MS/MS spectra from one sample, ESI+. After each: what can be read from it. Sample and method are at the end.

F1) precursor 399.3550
Abundant (> 30 %): 296.2932 [C19H38NO+], 297.2968
Low abundance (≤ 10 %): 170.0809, 296.8310, 338.8441, 348.8365, 357.1454, 373.2657, 379.3134
Annotation: Likely pendecamaine, CCCCCCCCCCCCCCCC(=O)NCCC[N+](C)(C)CC(=O)[O-] or a close isomer (C23H46N2O3, [M+H]+). Class: Carboxylic acids and derivatives. Eluted at 5.8 min.
Ranked candidates for C23H46N2O3 [M+H]+: pendecamaine, CCCCCCCCCCCCCCCC(=O)NCCC[N+](C)(C)CC(=O)[O-], p=80%; none of these, p=20%

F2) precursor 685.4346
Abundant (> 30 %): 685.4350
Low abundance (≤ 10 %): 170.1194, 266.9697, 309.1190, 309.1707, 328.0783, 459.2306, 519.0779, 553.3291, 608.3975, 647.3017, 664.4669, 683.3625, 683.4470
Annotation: Best ion formula, uncertain: C42H63NaO4P+. Another ion of the same compound would help confirm this. Eluted at 9.8 min.

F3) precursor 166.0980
Abundant (> 30 %): 166.0971 [C8H12N3O+ (precursor)]
Less abundant (10–30 %): 124.0865 [C6H10N3+ (C2H2O lost)]
Low abundance (≤ 10 %): 81.0430, 95.0861 [C7H11+ (CHN3O lost)], 123.0956, 125.0874, 149.0712 [C8H9N2O+ (NH3 lost)]
Annotation: Best ion formula, uncertain: C8H12N3O+. This scan alone may not settle the call. Eluted at 9.2 min.

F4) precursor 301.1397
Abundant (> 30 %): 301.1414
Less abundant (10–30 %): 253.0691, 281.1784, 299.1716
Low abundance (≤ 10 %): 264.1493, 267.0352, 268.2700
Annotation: Best ion formula, uncertain: C16H22NaO4+. This scan alone may not settle the call. Eluted at 6.3 min.

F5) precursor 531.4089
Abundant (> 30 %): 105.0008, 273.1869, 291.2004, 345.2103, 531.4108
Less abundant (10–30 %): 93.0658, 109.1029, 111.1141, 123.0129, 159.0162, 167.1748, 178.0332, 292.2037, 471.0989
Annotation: Likely CCCCCCCCCCCCOC(=O)CCSCCC(=O)OCCCCCCC(O)CCCCC or a close isomer (C30H58O5S, [M+H]+). Eluted at 8.9 min.

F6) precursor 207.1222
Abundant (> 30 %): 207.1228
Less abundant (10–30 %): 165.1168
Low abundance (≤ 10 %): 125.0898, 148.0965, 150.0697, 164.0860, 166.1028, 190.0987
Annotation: Ion formula C10H15N4O+; adduct and structure open. This scan alone may not settle the call. Eluted at 9.0 min.

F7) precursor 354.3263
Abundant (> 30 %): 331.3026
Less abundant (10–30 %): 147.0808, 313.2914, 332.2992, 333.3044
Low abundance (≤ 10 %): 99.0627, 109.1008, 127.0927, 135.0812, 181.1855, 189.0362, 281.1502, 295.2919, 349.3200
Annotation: Small ions: 135.0812 C9H11O+, 109.1008 C8H13+. Eluted at 7.4 min.

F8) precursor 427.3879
Abundant (> 30 %): 324.3256 [C21H42NO+], 427.3913 [C25H51N2O3+ (precursor)]
Less abundant (10–30 %): 325.3295
Low abundance (≤ 10 %): 80.0202, 125.1314, 199.1500, 244.9683, 288.0421, 324.9257, 326.3274, 331.3036, 341.2296, 386.2348, 409.1562
Annotation: [M+H]+ of C25H50N2O3; a weak lead is carboxymethyl-dimethyl-[3-(octadecanoylamino)propyl]azanium, CCCCCCCCCCCCCCCCCC(=O)NCCC[N+](C)(C)CC(=O)[O-] or something close to it. This scan alone may not settle the call. Eluted at 6.4 min.
Ranked candidates for C25H50N2O3 [M+H]+: carboxymethyl-dimethyl-[3-(octadecanoylamino)propyl]azanium, CCCCCCCCCCCCCCCCCC(=O)NCCC[N+](C)(C)CC(=O)[O-], p=55%; CC(C)CCCCCCCCCCCCCCC(=O)NCCC[N+](C)(C)CC(=O)[O-], p=4%; none of these, p=41%

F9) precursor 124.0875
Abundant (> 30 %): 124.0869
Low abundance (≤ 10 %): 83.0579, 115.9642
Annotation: Best ion formula, uncertain: C6H10N3+. This scan alone may not settle the call. Eluted at 8.5 min.

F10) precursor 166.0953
Abundant (> 30 %): 166.0981 [C8H12N3O+ (precursor)]
Less abundant (10–30 %): 124.0866 [C6H10N3+ (C2H2O lost)]
Low abundance (≤ 10 %): 83.0575, 125.0777, 148.0874 [C8H10N3+ (H2O lost)]
Annotation: Ion C8H12N3O+, likely [M+H]+ of C8H11N3O; structure open. Eluted at 8.4 min.
Ranked candidates for C8H11N3O [M+H]+: CC(=O)Nc1ccc(C)c(N)n1 (in silico), p=8%; CC(=O)Nc1cc(C)cc(N)n1 (in silico), p=4%; CC(=O)Nc1nc(N)ccc1C (in silico), p=3%; none of these, p=85%

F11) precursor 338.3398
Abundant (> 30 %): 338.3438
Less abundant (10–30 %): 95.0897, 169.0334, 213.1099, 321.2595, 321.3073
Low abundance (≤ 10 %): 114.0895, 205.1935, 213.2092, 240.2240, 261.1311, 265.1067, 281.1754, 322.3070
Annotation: Ion formula C22H44NO+; adduct and structure open. This scan alone may not settle the call. Eluted at 8.3 min.

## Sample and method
Mass spectrometer: maXis
Run type: blank
Dataset: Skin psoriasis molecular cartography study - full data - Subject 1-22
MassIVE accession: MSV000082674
